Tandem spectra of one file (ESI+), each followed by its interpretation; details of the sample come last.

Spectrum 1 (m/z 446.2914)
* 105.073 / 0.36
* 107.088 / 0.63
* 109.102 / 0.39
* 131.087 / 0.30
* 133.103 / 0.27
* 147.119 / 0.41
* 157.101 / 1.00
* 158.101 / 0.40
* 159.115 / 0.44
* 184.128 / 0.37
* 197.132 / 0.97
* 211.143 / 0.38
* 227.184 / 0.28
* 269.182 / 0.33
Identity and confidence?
Ion formula C26H40NO5+; adduct and structure open. Much of the strong signal is not assigned to this ion. RT 22.4 min.

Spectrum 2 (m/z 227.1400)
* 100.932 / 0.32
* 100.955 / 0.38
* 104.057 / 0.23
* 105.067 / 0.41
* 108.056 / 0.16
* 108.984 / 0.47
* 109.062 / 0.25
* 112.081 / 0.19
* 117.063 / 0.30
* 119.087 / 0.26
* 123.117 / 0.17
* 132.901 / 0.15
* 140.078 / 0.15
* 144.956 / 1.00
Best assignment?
Fragments with one fitting formula: 123.117 C9H15+, 119.087 C9H11+. RT 22.4 min.

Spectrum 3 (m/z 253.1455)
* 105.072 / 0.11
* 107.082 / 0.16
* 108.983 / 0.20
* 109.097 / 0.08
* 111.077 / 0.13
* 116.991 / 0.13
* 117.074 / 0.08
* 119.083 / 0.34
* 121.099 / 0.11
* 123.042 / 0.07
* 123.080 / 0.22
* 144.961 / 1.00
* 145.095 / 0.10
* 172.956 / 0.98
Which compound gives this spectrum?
Ion formula probably C14H21O4+. This spectrum alone may not be enough to confirm it. Much of the strong signal is not assigned to this ion. RT 22.4 min.

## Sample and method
Listed for the study as a whole: rat, mouse
MS platform: 6530 QTOF/MS
Preparation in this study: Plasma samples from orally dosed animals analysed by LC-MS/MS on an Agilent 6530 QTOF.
Material: plasma
Time: 2 h
Title: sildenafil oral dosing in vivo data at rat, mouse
Keywords: sildenafil, in vivo, oral dosing, rat, mouse
